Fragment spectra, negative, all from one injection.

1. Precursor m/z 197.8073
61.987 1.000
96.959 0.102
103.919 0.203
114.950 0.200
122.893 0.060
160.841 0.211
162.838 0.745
Reads as inorganic or metal-containing ion. A better scan would help confirm this. Elutes at 6 s. CE 60.

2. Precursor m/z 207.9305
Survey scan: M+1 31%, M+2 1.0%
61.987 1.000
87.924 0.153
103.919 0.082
Reads as inorganic or metal-containing ion. Elutes at 8 s. CE 60.

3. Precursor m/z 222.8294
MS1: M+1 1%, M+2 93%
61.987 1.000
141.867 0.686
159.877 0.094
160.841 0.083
Reads as inorganic or metal-containing ion. A better scan would help confirm this. Elutes at 10 s. CE 60.

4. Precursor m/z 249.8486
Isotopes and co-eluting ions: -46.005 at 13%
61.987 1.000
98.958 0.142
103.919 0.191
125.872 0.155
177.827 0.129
Reads as inorganic or metal-containing ion. Elutes at 10 s. CE 60.

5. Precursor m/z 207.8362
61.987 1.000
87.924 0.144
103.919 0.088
Reads as inorganic or metal-containing ion. The spectrum may be mixed. Elutes at 10 s. CE 60.

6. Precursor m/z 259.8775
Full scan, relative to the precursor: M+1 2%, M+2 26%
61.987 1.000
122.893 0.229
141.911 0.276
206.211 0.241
Reads as inorganic or metal-containing ion. Elutes at 14 s. CE 60.

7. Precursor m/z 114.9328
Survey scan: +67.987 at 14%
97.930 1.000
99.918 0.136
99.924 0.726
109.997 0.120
Reads as inorganic or metal-containing ion. A better scan would help confirm this. Elutes at 17 s. CE 60.

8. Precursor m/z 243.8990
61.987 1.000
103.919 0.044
Reads as inorganic or metal-containing ion. Elutes at 19 s. CE 60.

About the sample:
Organism or sample type: Rattus norvegicus
Acquired on: Thermo Q Exactive Orbitrap
This injection: time: 2 weeks; material: feces; dose: 0.07875 g/kg body weight; health: CCl4-induced liver fibrosis; treatment: Rhododendron molle extract; chromatography: Reversed phase; ACQUITY UPLC HSS T3 (100 x 2.1mm, 1.8um)
Project: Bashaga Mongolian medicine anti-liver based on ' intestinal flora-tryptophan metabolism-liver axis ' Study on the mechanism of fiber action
